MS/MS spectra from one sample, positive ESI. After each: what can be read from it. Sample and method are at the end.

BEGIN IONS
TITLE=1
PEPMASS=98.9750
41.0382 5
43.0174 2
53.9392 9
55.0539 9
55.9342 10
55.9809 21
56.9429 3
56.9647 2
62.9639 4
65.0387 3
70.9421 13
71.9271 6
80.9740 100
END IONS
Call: Likely inorganic or metal-containing ion.

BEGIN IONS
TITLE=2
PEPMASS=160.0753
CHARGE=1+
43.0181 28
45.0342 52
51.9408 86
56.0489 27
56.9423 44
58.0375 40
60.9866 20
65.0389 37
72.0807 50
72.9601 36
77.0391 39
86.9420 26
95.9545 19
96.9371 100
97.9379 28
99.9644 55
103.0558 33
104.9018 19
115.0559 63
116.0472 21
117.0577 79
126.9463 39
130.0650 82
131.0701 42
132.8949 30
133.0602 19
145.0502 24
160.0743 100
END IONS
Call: C10H10NO+; most likely C10H9NO as [M+H]+. No structure assigned. Much of the strong signal is not assigned to this ion.

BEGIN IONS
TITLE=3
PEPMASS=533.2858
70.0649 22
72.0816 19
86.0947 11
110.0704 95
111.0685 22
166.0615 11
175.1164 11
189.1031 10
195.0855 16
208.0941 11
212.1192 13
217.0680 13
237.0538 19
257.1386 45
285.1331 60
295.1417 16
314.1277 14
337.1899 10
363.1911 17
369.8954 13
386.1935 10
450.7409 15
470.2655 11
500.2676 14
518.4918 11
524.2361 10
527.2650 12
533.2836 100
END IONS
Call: Small ions: 110.0704 C5H8N3+, 70.0649 C4H8N+. Commonly read as 110.0704 (histidine immonium), 70.0649 (proline immonium), though other structures fit. Candidate ion formulas, none certain: C27H42N4O5P+, score 0.11. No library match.

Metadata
Organism: Homo sapiens
Instrument: 6545 Q-TOF LC/MS
Dataset: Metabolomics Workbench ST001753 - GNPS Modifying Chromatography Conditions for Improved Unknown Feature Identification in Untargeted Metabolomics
